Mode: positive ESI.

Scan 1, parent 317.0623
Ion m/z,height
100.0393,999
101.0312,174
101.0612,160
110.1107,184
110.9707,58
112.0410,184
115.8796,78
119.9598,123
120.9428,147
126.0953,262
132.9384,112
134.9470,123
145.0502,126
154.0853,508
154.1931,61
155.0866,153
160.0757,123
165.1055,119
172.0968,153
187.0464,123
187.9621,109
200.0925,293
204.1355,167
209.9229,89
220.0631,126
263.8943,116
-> Ranked ion formulas (unconfirmed): C12H17N2O4S2+ 0.12. Small ions: 112.0410 C5H6NO2+. tR 3.5 min.

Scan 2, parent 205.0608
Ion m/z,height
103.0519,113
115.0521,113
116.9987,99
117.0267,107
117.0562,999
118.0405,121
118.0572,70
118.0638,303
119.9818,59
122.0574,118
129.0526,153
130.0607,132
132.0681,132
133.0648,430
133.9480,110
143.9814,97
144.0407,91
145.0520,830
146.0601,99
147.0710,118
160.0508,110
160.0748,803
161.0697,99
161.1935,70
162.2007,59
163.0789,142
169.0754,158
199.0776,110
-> Ion formula probably C13H10NaO+. This ion alone may not settle the call. Much of the strong signal is not assigned to this ion. tR 3.6 min.

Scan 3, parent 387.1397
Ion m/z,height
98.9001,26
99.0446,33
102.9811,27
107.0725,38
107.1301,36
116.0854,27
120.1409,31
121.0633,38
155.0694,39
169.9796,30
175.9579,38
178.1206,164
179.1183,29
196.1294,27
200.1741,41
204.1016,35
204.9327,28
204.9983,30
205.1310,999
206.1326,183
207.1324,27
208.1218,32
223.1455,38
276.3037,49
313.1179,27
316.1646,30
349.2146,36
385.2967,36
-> Ranked ion formulas (unconfirmed): C16H23N2O9+ 0.17. tR 3.8 min.

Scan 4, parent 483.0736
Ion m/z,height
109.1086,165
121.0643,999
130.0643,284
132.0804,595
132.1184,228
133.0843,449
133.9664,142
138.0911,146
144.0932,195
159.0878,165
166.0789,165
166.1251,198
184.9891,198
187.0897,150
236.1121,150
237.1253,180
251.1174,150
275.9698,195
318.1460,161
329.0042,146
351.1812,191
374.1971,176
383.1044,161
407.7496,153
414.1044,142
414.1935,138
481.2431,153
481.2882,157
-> Ranked ion formulas (unconfirmed): C14H20N4O13P+ 0.08. tR 4.2 min.

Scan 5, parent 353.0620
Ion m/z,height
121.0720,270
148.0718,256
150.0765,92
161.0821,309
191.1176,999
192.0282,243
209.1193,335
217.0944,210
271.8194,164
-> Ranked ion formulas (unconfirmed): C15H17N2O4S2+ 0.29. tR 4.3 min.

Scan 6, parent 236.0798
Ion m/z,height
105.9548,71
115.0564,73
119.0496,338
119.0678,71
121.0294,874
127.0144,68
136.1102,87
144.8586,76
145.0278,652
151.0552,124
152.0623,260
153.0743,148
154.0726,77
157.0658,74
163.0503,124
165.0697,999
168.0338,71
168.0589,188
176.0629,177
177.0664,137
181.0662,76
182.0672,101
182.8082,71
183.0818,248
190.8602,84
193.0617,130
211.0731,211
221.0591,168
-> Likely calcium adduct ion: CaC7H18NO5+. tR 4.4 min.

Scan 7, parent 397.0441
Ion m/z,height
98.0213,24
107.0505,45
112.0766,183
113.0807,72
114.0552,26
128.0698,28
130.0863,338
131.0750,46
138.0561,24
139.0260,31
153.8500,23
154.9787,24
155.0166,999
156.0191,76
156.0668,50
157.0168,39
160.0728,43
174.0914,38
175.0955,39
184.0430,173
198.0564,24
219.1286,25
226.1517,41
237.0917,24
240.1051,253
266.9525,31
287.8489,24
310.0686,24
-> Ranked ion formulas (unconfirmed): C12H18N2O9PS+ 0.09. tR 4.6 min.

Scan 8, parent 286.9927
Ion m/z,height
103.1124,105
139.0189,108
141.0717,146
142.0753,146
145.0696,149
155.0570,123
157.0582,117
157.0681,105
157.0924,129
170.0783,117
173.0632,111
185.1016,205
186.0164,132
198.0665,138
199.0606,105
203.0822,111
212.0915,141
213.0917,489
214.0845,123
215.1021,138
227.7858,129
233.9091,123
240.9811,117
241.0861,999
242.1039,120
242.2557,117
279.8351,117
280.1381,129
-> No annotation. tR 4.8 min.

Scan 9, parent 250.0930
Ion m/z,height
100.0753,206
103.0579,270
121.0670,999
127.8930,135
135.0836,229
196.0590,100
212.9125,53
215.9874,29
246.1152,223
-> Ranked ion formulas (unconfirmed): C10H20NO2S2+ 0.56. The first would be C10H19NO2S2 as [M+H]+. Under C10H20NO2S2+: main product ions: 135.0836 C6H15OS+, 103.0579 C5H11S+, 100.0753 C5H10NO+. tR 5.0 min.

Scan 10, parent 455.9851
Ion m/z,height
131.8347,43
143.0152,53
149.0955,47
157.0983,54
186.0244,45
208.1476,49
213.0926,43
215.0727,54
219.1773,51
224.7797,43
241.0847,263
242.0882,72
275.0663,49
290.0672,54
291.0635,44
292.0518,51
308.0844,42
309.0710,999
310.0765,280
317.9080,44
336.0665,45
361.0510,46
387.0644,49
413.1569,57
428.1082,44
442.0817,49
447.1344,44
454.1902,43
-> Ranked ion formulas (unconfirmed): C18H17BrCl2N3O2+ 0.10. tR 5.2 min.

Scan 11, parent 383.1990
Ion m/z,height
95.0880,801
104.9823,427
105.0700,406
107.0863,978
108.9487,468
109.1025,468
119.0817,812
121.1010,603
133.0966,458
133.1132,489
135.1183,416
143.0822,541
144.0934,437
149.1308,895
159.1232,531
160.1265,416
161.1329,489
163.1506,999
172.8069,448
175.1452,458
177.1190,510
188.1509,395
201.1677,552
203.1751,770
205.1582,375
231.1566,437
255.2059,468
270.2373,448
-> Small ions: 135.1183 C10H15+, 109.1025 C8H13+, 107.0863 C8H11+. tR 6.6 min.

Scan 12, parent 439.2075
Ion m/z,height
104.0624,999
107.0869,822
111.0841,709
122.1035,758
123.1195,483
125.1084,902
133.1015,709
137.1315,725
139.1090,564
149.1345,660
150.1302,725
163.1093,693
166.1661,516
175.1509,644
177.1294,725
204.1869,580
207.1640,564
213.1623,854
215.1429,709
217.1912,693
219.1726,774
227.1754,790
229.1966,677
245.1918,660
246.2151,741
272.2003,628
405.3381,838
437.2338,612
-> Small ions: 149.1345 C11H17+, 125.1084 C7H13N2+, 107.0869 C8H11+. tR 6.7 min.

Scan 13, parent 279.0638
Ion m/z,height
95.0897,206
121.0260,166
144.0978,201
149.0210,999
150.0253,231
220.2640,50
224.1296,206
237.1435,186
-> Ranked ion formulas (unconfirmed): C12H12ClN4O2+ 0.19. tR 6.8 min.

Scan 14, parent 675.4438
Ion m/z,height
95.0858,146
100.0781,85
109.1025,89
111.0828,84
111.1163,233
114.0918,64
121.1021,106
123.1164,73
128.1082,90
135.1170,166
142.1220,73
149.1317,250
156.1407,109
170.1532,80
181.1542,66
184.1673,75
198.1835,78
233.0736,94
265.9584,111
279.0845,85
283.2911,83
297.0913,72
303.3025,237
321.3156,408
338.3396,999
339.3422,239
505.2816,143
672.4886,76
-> Small ions: 121.1021 C9H13+, 111.1163 C8H15+, 109.1025 C8H13+. tR 8.2 min.

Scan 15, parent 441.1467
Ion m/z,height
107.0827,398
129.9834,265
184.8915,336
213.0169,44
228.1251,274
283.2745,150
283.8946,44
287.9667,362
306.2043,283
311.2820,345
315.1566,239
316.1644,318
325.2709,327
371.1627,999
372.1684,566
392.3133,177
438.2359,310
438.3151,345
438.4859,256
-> Ranked ion formulas (unconfirmed): C23H25N2O5S+ 0.11. tR 8.4 min.

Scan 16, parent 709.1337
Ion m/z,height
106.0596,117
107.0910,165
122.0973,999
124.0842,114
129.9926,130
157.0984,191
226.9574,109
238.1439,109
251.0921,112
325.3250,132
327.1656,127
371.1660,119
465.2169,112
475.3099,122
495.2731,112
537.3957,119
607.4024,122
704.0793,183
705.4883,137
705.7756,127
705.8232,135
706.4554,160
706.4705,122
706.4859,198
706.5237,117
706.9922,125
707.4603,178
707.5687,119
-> Small ions: 122.0973 C8H12N+. tR 8.9 min.

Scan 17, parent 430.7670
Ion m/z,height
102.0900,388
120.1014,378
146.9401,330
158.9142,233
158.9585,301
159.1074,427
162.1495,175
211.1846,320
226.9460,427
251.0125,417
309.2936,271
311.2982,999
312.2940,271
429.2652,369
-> Small ions: 162.1495 C8H20NO2+, 120.1014 C5H14NO2+. tR 9.1 min.

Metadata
Acquired on: maXis
Run type: standard
Method: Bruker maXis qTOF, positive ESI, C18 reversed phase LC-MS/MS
Material: natural product library compound MLS002152902
Study: NIH Natural Products Library
